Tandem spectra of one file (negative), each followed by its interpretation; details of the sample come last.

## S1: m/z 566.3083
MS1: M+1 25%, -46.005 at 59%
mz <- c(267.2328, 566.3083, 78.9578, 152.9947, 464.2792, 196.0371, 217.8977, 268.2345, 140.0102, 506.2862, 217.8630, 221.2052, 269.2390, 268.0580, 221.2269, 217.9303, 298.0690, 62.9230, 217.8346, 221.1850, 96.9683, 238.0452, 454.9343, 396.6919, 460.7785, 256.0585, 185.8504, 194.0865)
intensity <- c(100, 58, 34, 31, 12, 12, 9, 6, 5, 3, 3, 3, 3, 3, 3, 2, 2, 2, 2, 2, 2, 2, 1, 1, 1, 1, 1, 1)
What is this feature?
Tentative composition C26H49NO10P-. Class: Glycerophospholipids. Confidence 0.81. Observed at 548 s. CE 40.

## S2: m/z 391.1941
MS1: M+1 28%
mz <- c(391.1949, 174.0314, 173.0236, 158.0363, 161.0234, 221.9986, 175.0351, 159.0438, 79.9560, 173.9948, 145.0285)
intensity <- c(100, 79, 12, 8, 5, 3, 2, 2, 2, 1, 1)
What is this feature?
Tentative formulas, best first: C22H31O4S- (94% of fragment height). Observed at 548 s. CE 40.

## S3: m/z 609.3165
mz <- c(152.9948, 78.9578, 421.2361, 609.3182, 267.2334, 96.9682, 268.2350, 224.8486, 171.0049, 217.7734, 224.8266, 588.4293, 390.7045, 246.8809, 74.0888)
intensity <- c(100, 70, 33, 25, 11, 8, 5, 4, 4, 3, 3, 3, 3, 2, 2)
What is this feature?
Tentative formulas, best first: C32H50O9P- (63% of fragment height). Observed at 549 s. CE 40.

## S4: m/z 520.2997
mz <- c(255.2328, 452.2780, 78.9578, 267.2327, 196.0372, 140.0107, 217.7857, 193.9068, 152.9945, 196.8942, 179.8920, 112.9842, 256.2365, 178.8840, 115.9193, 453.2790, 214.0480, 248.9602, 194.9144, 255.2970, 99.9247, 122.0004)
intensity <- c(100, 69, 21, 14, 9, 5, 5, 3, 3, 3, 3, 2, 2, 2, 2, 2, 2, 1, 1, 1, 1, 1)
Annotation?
Ion C25H47NO8P-, likely [M-H]- of C25H48NO8P; structure open. Class: Glycerophospholipids. This scan alone may not settle the call. Confidence 0.88. The spectrum may be mixed. Observed at 561 s. CE 40.
Possible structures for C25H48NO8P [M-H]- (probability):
  14% CCCCCCCC=CCCCCCCCC(=O)OCC(O)COP(=O)(O)OCCNC(=O)CC
  86% other

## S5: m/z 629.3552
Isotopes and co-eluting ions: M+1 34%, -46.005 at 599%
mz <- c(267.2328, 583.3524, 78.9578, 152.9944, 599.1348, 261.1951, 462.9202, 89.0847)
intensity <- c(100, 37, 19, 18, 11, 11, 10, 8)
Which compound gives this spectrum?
Tentative formulas, best first: C31H54N2O9P- (83% of fragment height). Observed at 561 s. CE 40.

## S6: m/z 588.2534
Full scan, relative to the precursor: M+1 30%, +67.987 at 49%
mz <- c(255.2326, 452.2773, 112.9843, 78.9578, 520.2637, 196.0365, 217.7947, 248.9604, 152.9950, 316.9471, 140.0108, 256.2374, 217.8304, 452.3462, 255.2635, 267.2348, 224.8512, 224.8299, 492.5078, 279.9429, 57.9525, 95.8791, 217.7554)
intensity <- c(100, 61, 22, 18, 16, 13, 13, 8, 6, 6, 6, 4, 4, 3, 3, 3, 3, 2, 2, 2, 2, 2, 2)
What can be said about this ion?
Tentative formulas, best first: C22H43N3O13P- (68% of fragment height). Observed at 562 s. CE 40.

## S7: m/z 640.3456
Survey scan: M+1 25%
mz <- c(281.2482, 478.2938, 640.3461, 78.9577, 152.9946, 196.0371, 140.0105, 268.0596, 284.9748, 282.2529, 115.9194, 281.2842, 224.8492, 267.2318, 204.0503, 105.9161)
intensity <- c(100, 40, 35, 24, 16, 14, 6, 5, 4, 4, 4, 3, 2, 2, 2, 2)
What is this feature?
Tentative formulas, best first: C29H55NO12P- (86% of fragment height). The first would be C29H56NO12P as [M-H]-. If C29H55NO12P-: fragments: 478.2938 C23H45NO7P-, 281.2482 C18H33O2-, 152.9946 C3H6O5P-, 78.9577 O3P-. Precursor loses C6H10O5 to 478.2938. Observed at 562 s. CE 40.

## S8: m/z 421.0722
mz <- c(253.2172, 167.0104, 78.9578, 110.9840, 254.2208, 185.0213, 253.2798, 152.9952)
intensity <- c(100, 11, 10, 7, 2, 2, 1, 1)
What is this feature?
Reads as multiply charged ion. Another ion of the same compound would help confirm this. Confidence 0.90. Observed at 567 s. CE 40.

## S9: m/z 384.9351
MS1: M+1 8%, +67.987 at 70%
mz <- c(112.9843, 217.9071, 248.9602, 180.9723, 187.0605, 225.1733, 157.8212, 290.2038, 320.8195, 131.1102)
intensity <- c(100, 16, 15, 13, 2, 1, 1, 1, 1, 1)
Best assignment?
Likely salt cluster ion: C6O6F9Na2-. Confidence 0.96. Observed at 567 s. CE 40.

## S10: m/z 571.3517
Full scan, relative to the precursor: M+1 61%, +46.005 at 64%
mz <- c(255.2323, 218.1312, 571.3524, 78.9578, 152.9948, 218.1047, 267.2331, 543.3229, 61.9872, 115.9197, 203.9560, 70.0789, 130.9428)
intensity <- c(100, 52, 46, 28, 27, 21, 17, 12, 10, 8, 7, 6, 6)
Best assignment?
Tentative formulas, best first: C29H52N2O7P- (83% of fragment height). Observed at 569 s. CE 40.

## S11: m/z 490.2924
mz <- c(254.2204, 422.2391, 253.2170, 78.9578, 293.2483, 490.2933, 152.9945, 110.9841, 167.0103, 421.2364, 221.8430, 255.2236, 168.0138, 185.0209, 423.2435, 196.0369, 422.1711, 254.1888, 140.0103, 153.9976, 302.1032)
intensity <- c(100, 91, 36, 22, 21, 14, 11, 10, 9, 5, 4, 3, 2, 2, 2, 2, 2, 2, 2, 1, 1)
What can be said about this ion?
Tentative composition C24H45NO7P-. Another ion of the same compound would help confirm this. Confidence 0.88. The spectrum may be mixed. Observed at 570 s. CE 40.

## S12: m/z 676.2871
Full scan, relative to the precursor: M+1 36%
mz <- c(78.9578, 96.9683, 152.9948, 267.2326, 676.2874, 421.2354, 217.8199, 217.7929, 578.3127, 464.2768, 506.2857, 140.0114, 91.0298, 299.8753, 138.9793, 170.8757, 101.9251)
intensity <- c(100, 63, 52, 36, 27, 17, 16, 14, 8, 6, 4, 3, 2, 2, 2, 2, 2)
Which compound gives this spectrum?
Tentative formulas, best first: C34H47NO11P- (77% of fragment height). Observed at 571 s. CE 40.

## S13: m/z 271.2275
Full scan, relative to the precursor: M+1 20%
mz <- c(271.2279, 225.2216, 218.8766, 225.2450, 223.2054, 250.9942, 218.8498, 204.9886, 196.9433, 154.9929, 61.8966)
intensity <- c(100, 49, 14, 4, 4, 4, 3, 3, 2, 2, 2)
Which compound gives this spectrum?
Tentative composition C16H31O3-. Another ion of the same compound would help confirm this. Confidence 0.72. Observed at 571 s. CE 40.

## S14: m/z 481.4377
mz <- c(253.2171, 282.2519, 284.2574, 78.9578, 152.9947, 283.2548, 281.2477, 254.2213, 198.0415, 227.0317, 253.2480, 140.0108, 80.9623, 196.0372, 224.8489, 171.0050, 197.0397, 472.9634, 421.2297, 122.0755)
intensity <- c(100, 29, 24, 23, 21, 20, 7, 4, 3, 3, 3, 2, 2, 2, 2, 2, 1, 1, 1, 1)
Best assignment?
Tentative formulas, best first: C29H57N2O3- (37% of fragment height). The spectrum may be mixed. Observed at 573 s. CE 40.

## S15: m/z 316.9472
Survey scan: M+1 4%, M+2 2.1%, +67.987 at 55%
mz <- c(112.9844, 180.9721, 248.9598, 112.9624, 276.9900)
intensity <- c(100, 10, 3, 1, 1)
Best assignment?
Likely salt cluster ion: C5HO6F6Na2-. Confidence 0.95. Observed at 575 s. CE 40.

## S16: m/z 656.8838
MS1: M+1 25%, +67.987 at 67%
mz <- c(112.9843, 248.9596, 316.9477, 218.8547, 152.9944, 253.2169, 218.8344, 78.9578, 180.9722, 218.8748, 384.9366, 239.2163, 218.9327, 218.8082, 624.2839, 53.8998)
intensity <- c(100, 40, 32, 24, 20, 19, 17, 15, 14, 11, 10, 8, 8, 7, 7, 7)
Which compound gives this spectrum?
Reads as inorganic or metal-containing ion. Confidence 0.80. Observed at 575 s. CE 40.

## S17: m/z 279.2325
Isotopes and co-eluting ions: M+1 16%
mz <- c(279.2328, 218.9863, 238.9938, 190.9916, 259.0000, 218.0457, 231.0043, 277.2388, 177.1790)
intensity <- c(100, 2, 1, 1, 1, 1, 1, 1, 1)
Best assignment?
Tentative composition C18H31O2-. May be an in-source fragment. Observed at 576 s. CE 40.

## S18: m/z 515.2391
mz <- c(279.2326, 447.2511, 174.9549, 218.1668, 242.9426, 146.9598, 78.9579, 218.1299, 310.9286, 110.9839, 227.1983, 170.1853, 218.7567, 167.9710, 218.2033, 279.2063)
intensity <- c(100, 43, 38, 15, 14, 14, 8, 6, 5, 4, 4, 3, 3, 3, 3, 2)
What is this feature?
A weak lead: LPG 17:2, C23H43O9P, [M+Na-2H]-. Another ion of the same compound would help confirm this. Confidence 0.71. The spectrum may be mixed. Observed at 577 s. CE 40.

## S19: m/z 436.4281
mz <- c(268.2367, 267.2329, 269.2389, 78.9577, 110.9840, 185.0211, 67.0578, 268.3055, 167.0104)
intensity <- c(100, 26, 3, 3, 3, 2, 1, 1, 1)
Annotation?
Tentative formulas, best first: C27H54N3O- (40% of fragment height). The spectrum may be mixed. Observed at 577 s. CE 40.

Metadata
Sample origin: Edwardsiella tarda
Acquired on: Agilent 6470A
Sample: treatment: control (no arginine); medium: M9 minimal medium; strain: ATCC 15947; material: Bacterial cells; time: 5 h; chromatography: Normal phase; Agilent ZORBAX Eclipse Plus C18 (100 x 2.1 mm, 3.5 µm)
Title: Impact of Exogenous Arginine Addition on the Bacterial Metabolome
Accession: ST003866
